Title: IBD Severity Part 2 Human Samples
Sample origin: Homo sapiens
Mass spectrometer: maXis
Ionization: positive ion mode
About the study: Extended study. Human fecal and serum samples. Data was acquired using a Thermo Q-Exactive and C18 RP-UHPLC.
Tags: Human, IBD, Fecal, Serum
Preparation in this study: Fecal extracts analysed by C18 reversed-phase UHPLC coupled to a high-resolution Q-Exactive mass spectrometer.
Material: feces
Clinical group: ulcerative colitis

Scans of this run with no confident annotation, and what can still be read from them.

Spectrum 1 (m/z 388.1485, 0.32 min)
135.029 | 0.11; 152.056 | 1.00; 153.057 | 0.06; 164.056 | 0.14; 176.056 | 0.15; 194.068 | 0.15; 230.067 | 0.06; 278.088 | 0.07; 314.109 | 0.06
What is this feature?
Tentative composition C14H22N5O8+. Estimated probability 0.53.
Peak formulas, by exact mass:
  194.068 = C9H10N2O3+•
  176.056 = C7H6N5O+
  164.056 = C6H6N5O+
  152.056 = C5H6N5O+

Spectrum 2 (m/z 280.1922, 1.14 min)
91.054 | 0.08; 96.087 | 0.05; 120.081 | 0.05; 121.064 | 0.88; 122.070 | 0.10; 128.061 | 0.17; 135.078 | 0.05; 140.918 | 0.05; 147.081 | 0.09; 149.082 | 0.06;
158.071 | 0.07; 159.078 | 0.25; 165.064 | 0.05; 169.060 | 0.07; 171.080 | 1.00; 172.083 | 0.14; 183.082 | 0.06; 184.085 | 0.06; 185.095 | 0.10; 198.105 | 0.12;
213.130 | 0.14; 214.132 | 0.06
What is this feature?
Tentative composition C16H26NO3+. Some main peaks are unassigned, so the spectrum may be mixed.

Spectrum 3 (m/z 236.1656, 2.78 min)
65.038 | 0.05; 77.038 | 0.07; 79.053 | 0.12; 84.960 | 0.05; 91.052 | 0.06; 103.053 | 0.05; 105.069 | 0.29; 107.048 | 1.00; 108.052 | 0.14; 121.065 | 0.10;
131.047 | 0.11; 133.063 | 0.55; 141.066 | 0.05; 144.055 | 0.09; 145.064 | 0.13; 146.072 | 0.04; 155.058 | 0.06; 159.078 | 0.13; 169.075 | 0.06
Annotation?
Fragments with one fitting formula: 77.038 C6H5+.

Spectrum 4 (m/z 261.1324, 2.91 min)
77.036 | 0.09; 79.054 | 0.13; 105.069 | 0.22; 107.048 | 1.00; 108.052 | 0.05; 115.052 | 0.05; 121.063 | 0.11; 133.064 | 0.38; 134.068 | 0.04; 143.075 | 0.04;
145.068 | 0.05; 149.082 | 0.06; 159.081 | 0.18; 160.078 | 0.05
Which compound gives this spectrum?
Fragments with one fitting formula: 79.054 C6H7+. Formula candidates: C16H21OS+ (score 0.36, explains 46%).

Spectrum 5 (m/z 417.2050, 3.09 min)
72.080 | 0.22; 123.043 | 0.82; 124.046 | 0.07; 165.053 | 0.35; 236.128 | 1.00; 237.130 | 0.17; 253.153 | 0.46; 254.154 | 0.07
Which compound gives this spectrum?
C22H29N2O6+; most likely C22H28N2O6 as [M+H]+. No structure assigned. Estimated probability 0.96.
Ranked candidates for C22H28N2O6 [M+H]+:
  O=C(CCc1ccc(O)c(O)c1)NCCCCNC(=O)CCc1ccc(O)c(O)c1 (in silico), p=0.21
  O=C(CCc1ccc(O)cc1O)NCCCCNC(=O)CCc1ccc(O)cc1O, p=0.04
  not listed, p=0.75
Peak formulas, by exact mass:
  253.153 = C13H21N2O3+
  165.053 = C9H9O3+
  123.043 = C7H7O2+
  72.080 = C4H10N+

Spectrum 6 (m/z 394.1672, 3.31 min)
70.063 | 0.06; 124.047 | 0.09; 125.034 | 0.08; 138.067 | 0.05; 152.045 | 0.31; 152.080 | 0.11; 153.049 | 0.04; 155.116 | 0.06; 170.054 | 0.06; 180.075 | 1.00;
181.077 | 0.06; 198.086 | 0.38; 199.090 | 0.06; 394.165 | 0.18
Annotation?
Fragments with one fitting formula: 170.054 C6H8N3O3+, 152.080 C7H10N3O+.

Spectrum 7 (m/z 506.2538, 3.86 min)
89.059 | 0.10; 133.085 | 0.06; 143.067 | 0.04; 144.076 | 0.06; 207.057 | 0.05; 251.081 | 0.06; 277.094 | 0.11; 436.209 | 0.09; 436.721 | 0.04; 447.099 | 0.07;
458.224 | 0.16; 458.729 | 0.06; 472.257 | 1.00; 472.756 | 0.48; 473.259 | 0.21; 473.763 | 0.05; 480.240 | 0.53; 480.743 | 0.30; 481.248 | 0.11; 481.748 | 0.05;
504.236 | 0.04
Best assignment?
Fragments with one fitting formula: 133.085 C6H13O3+, 89.059 C4H9O2+.

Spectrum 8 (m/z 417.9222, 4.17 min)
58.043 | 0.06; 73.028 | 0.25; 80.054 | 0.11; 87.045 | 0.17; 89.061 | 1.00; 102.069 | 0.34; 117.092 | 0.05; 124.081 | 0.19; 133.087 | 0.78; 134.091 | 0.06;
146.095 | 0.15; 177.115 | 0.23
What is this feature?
Fragments with one fitting formula: 146.095 C10H12N+, 73.028 C3H5O2+.

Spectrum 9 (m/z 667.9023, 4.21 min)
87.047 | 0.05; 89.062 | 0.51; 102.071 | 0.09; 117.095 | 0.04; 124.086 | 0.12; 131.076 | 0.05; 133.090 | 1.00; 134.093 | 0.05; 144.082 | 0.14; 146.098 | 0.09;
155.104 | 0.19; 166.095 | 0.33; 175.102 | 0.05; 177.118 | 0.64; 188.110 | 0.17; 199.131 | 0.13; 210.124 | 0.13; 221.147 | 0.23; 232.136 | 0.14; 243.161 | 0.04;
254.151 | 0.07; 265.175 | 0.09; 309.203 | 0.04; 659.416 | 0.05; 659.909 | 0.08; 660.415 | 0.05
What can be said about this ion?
Fragments with one fitting formula: 166.095 C8H12N3O+, 124.086 C6H10N3+.

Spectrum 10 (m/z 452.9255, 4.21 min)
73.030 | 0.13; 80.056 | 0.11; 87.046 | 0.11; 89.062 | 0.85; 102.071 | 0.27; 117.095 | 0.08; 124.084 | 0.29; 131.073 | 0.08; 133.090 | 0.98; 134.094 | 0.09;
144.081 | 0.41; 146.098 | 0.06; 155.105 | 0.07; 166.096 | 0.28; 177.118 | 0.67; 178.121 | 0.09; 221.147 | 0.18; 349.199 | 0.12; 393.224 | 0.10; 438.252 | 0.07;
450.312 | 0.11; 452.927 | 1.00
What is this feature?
Fragments with one fitting formula: 166.096 C8H12N3O+, 155.105 C9H15O2+.

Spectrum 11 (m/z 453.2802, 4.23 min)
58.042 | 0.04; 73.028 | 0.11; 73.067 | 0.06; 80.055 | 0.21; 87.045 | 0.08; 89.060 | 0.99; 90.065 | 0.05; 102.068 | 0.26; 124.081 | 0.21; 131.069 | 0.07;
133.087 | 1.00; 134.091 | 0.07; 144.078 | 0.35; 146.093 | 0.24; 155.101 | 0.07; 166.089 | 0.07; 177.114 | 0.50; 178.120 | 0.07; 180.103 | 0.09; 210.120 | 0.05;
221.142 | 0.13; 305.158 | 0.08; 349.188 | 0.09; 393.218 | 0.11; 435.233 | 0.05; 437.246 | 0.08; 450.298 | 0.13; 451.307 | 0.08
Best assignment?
Fragments with one fitting formula: 89.060 C4H9O2+, 73.028 C3H5O2+. Commonly read as 89.060 (polyethylene glycol unit), though other structures fit.

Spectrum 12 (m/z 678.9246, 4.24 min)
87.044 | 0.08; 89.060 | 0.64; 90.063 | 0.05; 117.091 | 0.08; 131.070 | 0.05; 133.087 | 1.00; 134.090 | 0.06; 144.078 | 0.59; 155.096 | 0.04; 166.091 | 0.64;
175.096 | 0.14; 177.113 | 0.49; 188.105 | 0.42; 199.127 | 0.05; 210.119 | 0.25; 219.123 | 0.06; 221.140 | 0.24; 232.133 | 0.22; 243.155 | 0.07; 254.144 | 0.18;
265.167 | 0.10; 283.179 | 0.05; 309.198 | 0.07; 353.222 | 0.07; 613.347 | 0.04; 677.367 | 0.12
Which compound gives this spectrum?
Fragments with one fitting formula: 131.070 C6H11O3+, 87.044 C4H7O2+.

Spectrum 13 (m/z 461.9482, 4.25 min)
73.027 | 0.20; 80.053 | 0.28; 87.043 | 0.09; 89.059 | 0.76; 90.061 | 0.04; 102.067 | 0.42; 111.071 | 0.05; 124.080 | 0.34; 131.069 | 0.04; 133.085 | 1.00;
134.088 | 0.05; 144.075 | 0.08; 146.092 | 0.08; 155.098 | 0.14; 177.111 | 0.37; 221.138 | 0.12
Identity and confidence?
Fragments with one fitting formula: 144.075 C5H10N3O2+, 89.059 C4H9O2+, 87.043 C4H7O2+, 73.027 C3H5O2+. Commonly read as 89.059 (polyethylene glycol unit), though other structures fit.

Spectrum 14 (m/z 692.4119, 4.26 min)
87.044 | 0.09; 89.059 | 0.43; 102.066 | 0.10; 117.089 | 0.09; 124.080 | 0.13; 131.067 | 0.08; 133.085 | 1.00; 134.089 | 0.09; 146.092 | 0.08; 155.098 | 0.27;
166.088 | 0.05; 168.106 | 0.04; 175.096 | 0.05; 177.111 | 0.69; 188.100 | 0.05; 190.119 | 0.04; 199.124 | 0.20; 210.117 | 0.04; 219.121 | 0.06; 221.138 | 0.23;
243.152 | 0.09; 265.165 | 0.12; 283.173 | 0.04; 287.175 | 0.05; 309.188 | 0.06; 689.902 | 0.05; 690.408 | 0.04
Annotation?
Fragments with one fitting formula: 89.059 C4H9O2+, 87.044 C4H7O2+. Commonly read as 89.059 (polyethylene glycol unit), though other structures fit.

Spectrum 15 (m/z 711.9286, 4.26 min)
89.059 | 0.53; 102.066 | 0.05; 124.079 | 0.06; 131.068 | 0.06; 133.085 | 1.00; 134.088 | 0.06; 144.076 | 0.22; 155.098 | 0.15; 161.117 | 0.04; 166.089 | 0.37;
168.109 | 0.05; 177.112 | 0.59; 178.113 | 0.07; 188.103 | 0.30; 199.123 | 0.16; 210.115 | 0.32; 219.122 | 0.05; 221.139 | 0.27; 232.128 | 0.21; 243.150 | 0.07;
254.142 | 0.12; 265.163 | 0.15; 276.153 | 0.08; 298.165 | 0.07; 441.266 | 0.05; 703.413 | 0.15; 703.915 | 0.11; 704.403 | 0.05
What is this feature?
Fragments with one fitting formula: 133.085 C6H13O3+, 89.059 C4H9O2+. Commonly read as 133.085 (polyethylene glycol unit), 89.059 (polyethylene glycol unit), though other structures fit.
